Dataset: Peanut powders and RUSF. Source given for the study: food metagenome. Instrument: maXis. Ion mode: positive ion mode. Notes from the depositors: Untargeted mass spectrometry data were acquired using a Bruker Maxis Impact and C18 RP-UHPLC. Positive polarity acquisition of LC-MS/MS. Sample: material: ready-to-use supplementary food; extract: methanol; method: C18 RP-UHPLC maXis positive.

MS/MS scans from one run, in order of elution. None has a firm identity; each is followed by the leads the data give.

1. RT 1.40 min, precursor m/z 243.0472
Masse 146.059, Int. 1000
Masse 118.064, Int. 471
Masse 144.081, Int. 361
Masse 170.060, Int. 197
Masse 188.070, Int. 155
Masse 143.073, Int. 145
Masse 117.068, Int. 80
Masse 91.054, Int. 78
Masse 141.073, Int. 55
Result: Low-mass fragments fit 91.054 C7H7+.

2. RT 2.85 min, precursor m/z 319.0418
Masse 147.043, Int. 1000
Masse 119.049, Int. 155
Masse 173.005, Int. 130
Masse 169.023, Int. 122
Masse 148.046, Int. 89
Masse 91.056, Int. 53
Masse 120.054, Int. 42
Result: Likely Coutaric acid, O=C(C=Cc1ccc(O)cc1)OC(C(=O)O)C(O)C(=O)O (C13H12O8, [M+Na]+). Confidence 0.74.
Possible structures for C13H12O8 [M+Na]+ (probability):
0.74 Coutaric acid, O=C(C=Cc1ccc(O)cc1)OC(C(=O)O)C(O)C(=O)O
0.03 O=C(C=Cc1ccc(O)cc1)OC(=O)C(O)C(O)C(=O)O
0.23 something else
Assigned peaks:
119.049: C8H7O+ (*C=Cc1ccc(O)cc1)
147.043: C9H7O2+ coumaroyl acylium
173.005: C4H6NaO6+

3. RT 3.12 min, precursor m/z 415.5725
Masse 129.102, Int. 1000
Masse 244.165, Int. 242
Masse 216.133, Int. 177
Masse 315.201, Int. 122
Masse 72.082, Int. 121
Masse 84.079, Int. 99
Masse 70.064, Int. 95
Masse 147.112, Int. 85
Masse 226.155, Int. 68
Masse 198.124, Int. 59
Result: Low-mass fragments fit 147.112 C6H15N2O2+, 129.102 C6H13N2O+, 70.064 C4H8N+.

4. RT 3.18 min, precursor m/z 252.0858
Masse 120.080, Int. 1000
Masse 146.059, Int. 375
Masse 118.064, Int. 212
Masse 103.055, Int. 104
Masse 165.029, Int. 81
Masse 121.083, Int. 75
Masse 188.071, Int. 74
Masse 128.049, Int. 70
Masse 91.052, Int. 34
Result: Tentatively n-carboxyacetyl-d-phenylalanine, O=C(O)CC(=O)NC(Cc1ccccc1)C(=O)O (C12H13NO5, [M+H]+). Confidence 0.52.
Possible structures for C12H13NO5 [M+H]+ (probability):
0.52 n-carboxyacetyl-d-phenylalanine, O=C(O)CC(=O)NC(Cc1ccccc1)C(=O)O
0.48 something else
Assigned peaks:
118.064: C8H8N+
120.080: C8H10N+
128.049: C9H6N+
146.059: C9H8NO+

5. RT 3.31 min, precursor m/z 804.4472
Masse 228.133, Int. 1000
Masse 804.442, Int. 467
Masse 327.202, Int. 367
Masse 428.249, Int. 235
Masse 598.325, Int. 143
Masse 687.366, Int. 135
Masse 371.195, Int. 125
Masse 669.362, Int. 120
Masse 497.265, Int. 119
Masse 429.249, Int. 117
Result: Ion C34H62N9O13+, likely [M+H]+ of C34H61N9O13; structure open. Confidence 0.79.
Possible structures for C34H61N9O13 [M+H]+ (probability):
0.13 CC(NC(=O)C(NC(=O)C(CO)NC(=O)C(NC(=O)C(NC(=O)C(CCC(N)=O)NC(=O)C(N)C(C)C)C(C)C)C(C)O)C(C)O)C(=O)NC(C(=O)O)C(C)C (in silico)
0.87 something else
Assigned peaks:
228.133: C10H18N3O3+
669.362: C27H53N6O13+
804.442: C34H62N9O13+ (precursor)

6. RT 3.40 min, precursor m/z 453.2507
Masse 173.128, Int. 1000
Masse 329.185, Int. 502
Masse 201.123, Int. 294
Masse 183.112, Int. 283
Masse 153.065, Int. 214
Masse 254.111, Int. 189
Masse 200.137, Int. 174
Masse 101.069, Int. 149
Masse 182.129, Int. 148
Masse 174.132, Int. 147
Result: Unknown.

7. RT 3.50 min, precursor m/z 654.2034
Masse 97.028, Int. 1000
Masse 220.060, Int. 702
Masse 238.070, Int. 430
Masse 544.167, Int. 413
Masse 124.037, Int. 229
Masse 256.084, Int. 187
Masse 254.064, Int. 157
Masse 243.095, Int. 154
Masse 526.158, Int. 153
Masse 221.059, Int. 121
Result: Best ion formula, uncertain: C29H36NO16+. Confidence 0.59.
Assigned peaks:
97.028: C5H5O2+
220.060: C11H10NO4+
221.059: C15H9O2+
238.070: C11H12NO5+
254.064: C11H12NO6+
544.167: C23H30NO14+

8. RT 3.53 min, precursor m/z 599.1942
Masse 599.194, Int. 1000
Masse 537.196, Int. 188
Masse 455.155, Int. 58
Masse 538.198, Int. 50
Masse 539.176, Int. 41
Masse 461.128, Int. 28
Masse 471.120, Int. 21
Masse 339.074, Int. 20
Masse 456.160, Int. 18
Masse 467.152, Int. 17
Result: Ion C25H36NaO15+, likely [M+Na]+ of C25H36O15; structure open.

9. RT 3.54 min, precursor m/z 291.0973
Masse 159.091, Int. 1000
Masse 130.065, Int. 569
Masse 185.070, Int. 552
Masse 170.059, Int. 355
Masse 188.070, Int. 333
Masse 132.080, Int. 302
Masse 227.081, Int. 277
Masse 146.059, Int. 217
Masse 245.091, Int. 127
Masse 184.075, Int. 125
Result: Tentatively Malonyltryptophan, O=C(O)CC(=O)NC(Cc1c[nH]c2ccccc12)C(=O)O (C14H14N2O5, [M+H]+). Class: Carboxylic acids and derivatives. Confidence 0.67.
Possible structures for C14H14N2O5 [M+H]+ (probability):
0.67 Malonyltryptophan, O=C(O)CC(=O)NC(Cc1c[nH]c2ccccc12)C(=O)O
0.33 something else
Assigned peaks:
130.065: C9H8N+
132.080: C9H10N+
146.059: C9H8NO+
159.091: C10H11N2+
170.059: C11H8NO+
184.075: C12H10NO+
185.070: C11H9N2O+
188.070: C11H10NO2+
227.081: C13H11N2O2+ (CH2O2 + H2O lost)
245.091: C13H13N2O3+ (CH2O2 lost)

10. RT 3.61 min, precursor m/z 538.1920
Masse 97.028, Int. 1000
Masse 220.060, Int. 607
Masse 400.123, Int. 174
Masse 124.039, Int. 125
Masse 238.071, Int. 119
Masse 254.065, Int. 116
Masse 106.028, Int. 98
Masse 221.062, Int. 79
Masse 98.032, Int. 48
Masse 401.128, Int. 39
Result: [M+H]+ of C25H31NO12; a weak lead is O=C(OCC1(O)COC(OC2C(Oc3ccc(CCO)cc3)OC(CO)C(O)C2O)C1O)c1cccnc1 or something close to it. Confidence 0.56.
Possible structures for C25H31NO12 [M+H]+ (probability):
0.56 O=C(OCC1(O)COC(OC2C(Oc3ccc(CCO)cc3)OC(CO)C(O)C2O)C1O)c1cccnc1
0.08 O=C(OCC1(O)COC(OC2C(Oc3ccc(CCO)cc3)OC(CO)C(O)C2O)C1O)c1ccccn1
0.36 something else
Assigned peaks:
97.028: C5H5O2+
106.028: C6H4NO+
124.039: C6H6NO2+
220.060: C11H10NO4+
238.071: C11H12NO5+
254.065: C11H12NO6+
400.123: C17H22NO10+

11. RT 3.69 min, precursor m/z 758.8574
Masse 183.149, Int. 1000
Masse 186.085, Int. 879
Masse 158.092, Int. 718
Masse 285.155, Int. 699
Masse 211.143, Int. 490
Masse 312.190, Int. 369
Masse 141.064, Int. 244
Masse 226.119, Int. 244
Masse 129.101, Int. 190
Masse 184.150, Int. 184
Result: Low-mass fragments fit 141.064 C6H9N2O2+.

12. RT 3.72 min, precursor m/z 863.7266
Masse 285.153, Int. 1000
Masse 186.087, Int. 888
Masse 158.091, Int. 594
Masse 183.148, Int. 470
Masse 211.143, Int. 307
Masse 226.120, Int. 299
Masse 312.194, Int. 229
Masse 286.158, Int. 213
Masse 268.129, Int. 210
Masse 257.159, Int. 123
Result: Low-mass fragments fit 158.091 C6H12N3O2+.

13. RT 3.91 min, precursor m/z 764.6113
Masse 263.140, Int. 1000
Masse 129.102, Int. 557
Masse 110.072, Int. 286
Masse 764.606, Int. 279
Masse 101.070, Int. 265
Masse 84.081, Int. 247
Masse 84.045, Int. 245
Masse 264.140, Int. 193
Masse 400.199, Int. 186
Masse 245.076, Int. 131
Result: Low-mass fragments fit 101.070 C4H9N2O+, 84.081 C5H10N+, 84.045 C4H6NO+.

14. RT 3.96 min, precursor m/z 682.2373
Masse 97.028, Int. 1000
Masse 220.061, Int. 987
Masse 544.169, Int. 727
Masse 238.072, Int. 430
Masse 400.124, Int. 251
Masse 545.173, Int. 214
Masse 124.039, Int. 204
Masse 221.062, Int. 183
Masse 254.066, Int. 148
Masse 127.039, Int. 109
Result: Ion C31H40NO16+, likely [M+H]+ of C31H39NO16; structure open. Confidence 0.82.
Assigned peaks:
97.028: C5H5O2+
124.039: C6H6NO2+
127.039: C6H7O3+
220.061: C11H10NO4+
254.066: C11H12NO6+
400.124: C17H22NO10+

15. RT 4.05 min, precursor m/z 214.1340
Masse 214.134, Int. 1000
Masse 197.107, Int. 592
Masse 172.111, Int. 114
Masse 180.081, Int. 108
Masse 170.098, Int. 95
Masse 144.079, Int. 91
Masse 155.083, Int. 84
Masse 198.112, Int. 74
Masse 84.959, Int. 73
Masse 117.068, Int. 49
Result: Best ion formula, uncertain: C13H16N3+. The call may need more than this one scan. Confidence 0.79.
Assigned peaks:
144.079: C10H10N+ (C3H6N2 lost)
172.111: C12H14N+ (CH2N2 lost)
197.107: C13H13N2+ (NH3 lost)
214.134: C13H16N3+ (precursor)

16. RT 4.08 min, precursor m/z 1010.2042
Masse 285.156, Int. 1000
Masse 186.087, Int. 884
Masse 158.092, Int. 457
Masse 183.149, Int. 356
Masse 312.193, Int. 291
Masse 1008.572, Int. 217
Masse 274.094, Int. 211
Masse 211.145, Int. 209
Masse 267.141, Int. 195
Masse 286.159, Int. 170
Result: Not annotated.

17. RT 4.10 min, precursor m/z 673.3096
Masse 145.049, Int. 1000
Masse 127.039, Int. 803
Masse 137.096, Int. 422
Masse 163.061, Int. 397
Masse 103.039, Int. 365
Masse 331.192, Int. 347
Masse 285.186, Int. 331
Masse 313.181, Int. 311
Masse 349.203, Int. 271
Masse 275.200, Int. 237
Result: Ion C32H49O15+, likely [M+H]+ of C32H48O15; structure open. Confidence 0.81.
Assigned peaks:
103.039: C4H7O3+
127.039: C6H7O3+
137.096: C9H13O+
145.049: C6H9O4+
275.200: C18H27O2+

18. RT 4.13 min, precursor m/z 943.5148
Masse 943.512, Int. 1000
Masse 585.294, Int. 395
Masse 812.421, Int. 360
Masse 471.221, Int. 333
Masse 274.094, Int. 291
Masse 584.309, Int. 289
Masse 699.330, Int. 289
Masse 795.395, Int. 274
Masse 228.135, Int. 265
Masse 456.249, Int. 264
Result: No confident match or formula.

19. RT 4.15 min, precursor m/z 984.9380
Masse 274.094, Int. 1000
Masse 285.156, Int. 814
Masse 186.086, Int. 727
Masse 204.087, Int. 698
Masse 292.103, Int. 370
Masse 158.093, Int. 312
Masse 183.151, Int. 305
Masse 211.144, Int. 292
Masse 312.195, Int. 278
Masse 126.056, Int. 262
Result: Unassigned.

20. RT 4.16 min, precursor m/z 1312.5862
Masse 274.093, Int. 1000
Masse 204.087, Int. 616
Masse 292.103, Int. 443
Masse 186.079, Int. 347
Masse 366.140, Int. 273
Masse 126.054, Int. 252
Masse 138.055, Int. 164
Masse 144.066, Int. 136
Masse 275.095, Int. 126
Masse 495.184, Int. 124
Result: Low-mass fragments fit 144.066 C6H10NO3+, 138.055 C7H8NO2+.

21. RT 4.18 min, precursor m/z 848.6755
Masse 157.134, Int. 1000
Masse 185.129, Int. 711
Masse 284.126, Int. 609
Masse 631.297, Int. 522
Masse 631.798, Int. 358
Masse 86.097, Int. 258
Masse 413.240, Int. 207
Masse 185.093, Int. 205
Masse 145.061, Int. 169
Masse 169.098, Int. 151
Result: No confident match or formula.

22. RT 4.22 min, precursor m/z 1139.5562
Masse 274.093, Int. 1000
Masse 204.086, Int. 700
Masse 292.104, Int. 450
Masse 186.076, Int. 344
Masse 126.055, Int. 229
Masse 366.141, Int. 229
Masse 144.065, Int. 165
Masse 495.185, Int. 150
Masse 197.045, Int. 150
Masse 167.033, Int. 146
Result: Low-mass fragments fit 144.065 C6H10NO3+, 126.055 C6H8NO2+.

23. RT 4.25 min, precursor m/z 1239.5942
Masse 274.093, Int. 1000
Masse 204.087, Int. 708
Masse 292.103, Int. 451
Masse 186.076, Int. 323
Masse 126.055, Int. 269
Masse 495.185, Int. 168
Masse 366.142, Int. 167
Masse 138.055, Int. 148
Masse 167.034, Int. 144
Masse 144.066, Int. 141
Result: Low-mass fragments fit 144.066 C6H10NO3+, 138.055 C7H8NO2+, 126.055 C6H8NO2+.

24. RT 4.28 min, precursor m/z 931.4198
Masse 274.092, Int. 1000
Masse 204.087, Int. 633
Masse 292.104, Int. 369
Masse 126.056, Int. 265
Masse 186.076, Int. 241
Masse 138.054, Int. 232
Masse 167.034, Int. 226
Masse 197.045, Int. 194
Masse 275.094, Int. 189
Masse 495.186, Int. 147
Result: Unknown.

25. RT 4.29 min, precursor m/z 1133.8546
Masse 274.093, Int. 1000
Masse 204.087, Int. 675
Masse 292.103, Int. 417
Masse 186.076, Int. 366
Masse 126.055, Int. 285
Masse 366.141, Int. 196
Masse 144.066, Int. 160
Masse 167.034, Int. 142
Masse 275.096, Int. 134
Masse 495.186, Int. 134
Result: Low-mass fragments fit 126.055 C6H8NO2+.

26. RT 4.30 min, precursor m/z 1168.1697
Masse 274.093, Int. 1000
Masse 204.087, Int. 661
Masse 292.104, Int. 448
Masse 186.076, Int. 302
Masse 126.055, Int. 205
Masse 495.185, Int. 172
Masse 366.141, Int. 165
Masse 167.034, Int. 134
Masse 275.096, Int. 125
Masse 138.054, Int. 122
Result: Low-mass fragments fit 126.055 C6H8NO2+.

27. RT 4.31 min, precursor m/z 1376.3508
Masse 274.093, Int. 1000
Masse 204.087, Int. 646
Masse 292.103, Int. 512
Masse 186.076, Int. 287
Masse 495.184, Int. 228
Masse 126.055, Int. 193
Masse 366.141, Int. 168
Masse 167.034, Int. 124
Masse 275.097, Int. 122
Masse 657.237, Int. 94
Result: Low-mass fragments fit 126.055 C6H8NO2+.

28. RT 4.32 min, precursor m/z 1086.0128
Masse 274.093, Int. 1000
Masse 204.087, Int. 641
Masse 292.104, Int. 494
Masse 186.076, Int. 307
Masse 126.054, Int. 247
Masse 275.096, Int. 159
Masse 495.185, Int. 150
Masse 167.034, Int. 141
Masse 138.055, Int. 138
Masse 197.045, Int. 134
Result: Low-mass fragments fit 138.055 C7H8NO2+, 126.054 C6H8NO2+.

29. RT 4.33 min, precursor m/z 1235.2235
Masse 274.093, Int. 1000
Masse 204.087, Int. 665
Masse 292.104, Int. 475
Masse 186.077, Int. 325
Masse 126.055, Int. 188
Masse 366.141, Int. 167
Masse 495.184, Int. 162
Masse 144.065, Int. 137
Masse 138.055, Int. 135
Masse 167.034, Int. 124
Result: Low-mass fragments fit 144.065 C6H10NO3+, 138.055 C7H8NO2+, 126.055 C6H8NO2+.

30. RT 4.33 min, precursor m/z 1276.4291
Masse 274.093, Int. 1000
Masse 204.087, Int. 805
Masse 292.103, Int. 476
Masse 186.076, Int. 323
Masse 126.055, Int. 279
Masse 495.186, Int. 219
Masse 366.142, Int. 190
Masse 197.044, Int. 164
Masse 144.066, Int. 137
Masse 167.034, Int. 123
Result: Low-mass fragments fit 144.066 C6H10NO3+, 126.055 C6H8NO2+.
